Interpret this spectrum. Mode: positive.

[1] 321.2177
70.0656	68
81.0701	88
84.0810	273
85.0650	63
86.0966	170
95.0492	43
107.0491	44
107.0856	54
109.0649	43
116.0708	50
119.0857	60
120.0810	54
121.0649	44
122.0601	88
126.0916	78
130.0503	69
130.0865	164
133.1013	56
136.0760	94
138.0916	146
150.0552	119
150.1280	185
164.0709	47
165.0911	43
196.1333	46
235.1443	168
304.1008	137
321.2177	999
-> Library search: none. Tentative formulas, best first: C18H29N2O3+, score 0.74. The first would be C18H28N2O3 as [M+H]+. Assuming C18H29N2O3+: fragment formulas: 235.1443 C13H19N2O2+, 196.1333 C11H18NO2+, 165.0911 C10H13O2+, 164.0709 C9H10NO2+, 150.1280 C10H16N+, 150.0552 C8H8NO2+, 138.0916 C8H12NO+, 136.0760 C8H10NO+, 133.1013 C10H13+, 130.0865 C6H12NO2+, 130.0503 C5H8NO3+, 126.0916 C7H12NO+, 122.0601 C7H8NO+, 121.0649 C8H9O+, 120.0810 C8H10N+, 119.0857 C9H11+, 116.0708 C5H10NO2+, 109.0649 C7H9O+, 107.0856 C8H11+, 107.0491 C7H7O+, 95.0492 C6H7O+, 86.0966 C5H12N+, 85.0650 C5H9O+, 84.0810 C5H10N+, 81.0701 C6H9+, 70.0656 C4H8N+. RT 2.5 min.

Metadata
Organism: Mus musculus
Acquired on: Q Exactive
Preparation in this study: Feces extracted with cold 50% methanol (10 uL per mg), bead homogenized. UHPLC Kinetex C18, water/acetonitrile with 0.1% formic acid, 10 min gradient, Q Exactive, positive ESI, DDA.
Method: C18 positive mode DDA Q Exactive
Material: feces
Data set: Maternal Infant Mouse Antibiotics
